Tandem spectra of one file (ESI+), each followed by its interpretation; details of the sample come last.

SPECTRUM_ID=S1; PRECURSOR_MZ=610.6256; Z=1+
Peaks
57.0705:5 [C4H9+]
59.9017:4
92.8608:5
207.0223:5
214.0834:5
216.1971:5
255.2328:9 [C16H31O2+]
282.2790:22 [C18H36NO+]
283.2627:100 [C18H35O2+]
309.3270:5 [C20H41N2+]
310.3107:30 [C20H40NO+]
380.4137:5
527.7748:5
//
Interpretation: Best ion formula, uncertain: C38H80N3O2+. Another ion of the same compound would help confirm this. RT = 581 s

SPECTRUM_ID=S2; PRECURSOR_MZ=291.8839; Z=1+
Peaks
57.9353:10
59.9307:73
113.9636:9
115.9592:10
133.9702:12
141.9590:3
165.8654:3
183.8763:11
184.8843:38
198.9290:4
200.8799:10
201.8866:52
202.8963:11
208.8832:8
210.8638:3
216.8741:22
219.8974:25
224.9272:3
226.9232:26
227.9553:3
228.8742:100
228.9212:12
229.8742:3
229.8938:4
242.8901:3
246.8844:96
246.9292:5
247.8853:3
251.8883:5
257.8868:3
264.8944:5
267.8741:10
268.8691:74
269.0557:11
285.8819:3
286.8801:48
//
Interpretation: Likely inorganic or metal-containing ion. RT = 712 s

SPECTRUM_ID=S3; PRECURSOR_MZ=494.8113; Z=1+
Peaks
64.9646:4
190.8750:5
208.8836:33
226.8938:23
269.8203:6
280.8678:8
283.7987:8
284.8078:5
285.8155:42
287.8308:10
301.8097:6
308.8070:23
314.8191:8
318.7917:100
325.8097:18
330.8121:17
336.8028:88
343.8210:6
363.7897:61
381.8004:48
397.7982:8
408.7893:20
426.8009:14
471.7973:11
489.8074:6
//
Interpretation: Likely inorganic or metal-containing ion. RT = 704 s

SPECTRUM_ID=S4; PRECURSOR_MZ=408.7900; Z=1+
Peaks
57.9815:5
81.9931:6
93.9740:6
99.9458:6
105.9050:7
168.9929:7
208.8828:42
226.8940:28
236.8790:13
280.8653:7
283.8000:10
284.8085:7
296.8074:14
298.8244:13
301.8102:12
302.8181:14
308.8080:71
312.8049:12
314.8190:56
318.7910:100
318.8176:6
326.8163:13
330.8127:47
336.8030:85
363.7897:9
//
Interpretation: Likely inorganic or metal-containing ion. RT = 720 s

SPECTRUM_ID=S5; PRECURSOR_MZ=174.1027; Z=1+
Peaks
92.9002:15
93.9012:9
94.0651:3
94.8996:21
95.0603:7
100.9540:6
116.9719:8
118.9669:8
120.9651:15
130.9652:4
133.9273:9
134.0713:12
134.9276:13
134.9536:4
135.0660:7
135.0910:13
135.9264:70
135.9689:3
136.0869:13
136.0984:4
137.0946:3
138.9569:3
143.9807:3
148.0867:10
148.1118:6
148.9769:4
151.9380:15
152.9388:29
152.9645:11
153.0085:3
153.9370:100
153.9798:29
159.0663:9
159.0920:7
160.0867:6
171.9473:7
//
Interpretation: Best ion formula, uncertain: C10H12N3+. Possibly formed in the source. Some main peaks are unassigned, so the spectrum may be mixed. RT = 709 s

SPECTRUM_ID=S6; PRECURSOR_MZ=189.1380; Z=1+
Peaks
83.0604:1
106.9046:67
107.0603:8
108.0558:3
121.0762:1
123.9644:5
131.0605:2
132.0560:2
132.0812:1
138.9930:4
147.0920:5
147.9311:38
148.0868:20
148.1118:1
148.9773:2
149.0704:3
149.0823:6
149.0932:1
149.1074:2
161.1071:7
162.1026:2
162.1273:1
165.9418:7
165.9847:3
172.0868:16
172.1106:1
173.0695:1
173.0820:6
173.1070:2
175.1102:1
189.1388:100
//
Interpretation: Mass differences fit C2H4 to 161.1071. By mass alone: 161.1071 C10H13N2+, 147.0920 C9H11N2+, 107.0603 C6H7N2+. RT = 707 s

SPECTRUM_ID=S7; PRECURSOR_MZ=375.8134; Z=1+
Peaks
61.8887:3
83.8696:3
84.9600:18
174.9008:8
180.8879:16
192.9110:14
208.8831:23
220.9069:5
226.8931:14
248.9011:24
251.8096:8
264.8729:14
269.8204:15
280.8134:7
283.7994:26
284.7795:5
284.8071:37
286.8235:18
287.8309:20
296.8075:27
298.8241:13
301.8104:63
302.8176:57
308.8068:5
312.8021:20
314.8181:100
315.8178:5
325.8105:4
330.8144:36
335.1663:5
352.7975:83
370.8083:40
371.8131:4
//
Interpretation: Likely inorganic or metal-containing ion. RT = 712 s

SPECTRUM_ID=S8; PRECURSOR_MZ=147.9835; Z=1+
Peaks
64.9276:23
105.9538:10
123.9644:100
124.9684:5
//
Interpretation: Likely inorganic or metal-containing ion. RT = 652 s

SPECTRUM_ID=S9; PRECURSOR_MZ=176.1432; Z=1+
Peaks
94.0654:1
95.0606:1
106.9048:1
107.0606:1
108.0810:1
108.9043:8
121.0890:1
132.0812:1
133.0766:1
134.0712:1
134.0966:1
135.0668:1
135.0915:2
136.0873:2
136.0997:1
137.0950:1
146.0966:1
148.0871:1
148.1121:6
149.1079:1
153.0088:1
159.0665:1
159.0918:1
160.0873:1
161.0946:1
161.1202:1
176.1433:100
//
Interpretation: Best ion formula, uncertain: C12H18N+. The call may need more than this one scan. RT = 707 s

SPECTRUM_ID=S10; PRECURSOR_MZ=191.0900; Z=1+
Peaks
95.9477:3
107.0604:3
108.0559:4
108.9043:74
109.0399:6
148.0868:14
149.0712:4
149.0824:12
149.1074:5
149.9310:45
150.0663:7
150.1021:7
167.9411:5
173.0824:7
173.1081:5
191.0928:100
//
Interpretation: By mass alone: 149.0824 C7H9N4+, 109.0399 C5H5N2O+. RT = 703 s

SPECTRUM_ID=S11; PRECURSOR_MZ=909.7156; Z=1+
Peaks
52.0607:2
55.0548:6 [C4H7+]
57.0705:17 [C4H9+]
67.0547:18 [C5H7+]
69.0702:15 [C5H9+]
71.0859:25 [C5H11+]
71.9634:3
79.0545:4 [C6H7+]
81.0699:22 [C6H9+]
83.0857:12 [C6H11+]
84.0241:3
85.1014:6 [C6H13+]
91.9142:3
93.0701:6 [C7H9+]
95.0856:25 [C7H11+]
97.1014:16 [C7H13+]
99.0807:5 [C6H11O+]
107.0857:4 [C8H11+]
109.1013:14 [C8H13+]
121.1021:5 [C9H13+]
123.1169:4 [C9H15+]
167.1082:3
190.1579:3
193.9034:3
293.2118:13 [C18H29O3+]
333.2034:100 [C18H30NaO4+]
334.2071:6
417.0724:4
627.4568:7
875.0119:4
909.7128:7 [C55H98NaO8+ precursor]
//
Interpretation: Best ion formula, uncertain: C55H98NaO8+. RT = 695 s

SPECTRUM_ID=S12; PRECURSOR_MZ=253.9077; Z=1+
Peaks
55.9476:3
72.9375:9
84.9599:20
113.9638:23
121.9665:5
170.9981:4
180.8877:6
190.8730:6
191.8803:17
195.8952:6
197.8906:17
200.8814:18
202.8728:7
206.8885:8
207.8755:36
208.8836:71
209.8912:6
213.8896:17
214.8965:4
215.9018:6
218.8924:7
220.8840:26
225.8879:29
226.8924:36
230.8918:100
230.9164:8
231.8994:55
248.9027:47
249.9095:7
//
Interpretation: Likely inorganic or metal-containing ion. RT = 718 s

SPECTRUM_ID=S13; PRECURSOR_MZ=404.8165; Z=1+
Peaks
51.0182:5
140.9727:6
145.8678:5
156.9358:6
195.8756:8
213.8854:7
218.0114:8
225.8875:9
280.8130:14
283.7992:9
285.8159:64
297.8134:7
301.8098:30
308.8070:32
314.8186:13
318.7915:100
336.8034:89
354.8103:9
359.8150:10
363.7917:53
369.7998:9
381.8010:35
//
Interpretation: Likely inorganic or metal-containing ion. RT = 717 s

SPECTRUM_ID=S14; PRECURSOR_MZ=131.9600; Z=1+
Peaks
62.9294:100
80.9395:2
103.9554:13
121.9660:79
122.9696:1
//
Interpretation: Likely inorganic or metal-containing ion. RT = 706 s

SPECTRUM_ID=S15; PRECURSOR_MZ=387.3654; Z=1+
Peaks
57.0293:5
57.0703:100 [C4H9+]
69.0701:14 [C5H9+]
71.0859:62 [C5H11+]
85.1014:59 [C6H13+]
124.0927:6
211.2382:6
219.1774:8 [C12H27OS+]
303.3178:6
336.2293:6
//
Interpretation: Best ion formula, uncertain: C24H51OS+. RT = 579 s.
Chance of each structure for C24H50OS [M+H]+: 1-dodecylsulfinyldodecane, CCCCCCCCCCCCS(=O)CCCCCCCCCCCC, p=0.46; other, p=0.54

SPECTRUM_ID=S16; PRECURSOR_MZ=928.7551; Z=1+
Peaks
67.0547:12 [C5H7+]
69.0703:10 [C5H9+]
71.0859:11 [C5H11+]
81.0702:12 [C6H9+]
83.0860:7 [C6H11+]
84.0702:5
95.0858:23 [C7H11+]
109.1017:7 [C8H13+]
164.9645:7
288.1608:6
293.2109:100 [C18H29O3+]
488.4396:6
552.0533:6
807.9340:6
896.2574:6
918.2422:7
//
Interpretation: Best ion formula, uncertain: C57H102NO8+. RT = 578 s

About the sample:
Organism: Mus musculus
Mass spectrometer: Q Exactive
Preparation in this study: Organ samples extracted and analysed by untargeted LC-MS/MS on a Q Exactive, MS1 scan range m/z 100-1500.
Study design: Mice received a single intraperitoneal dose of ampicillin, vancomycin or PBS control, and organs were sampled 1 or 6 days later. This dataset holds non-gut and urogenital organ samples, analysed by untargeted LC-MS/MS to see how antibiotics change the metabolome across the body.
Sex: female
Material: lung
Data set: ABX 3D Mouse Plates 22-28
Tags: 3DMouse
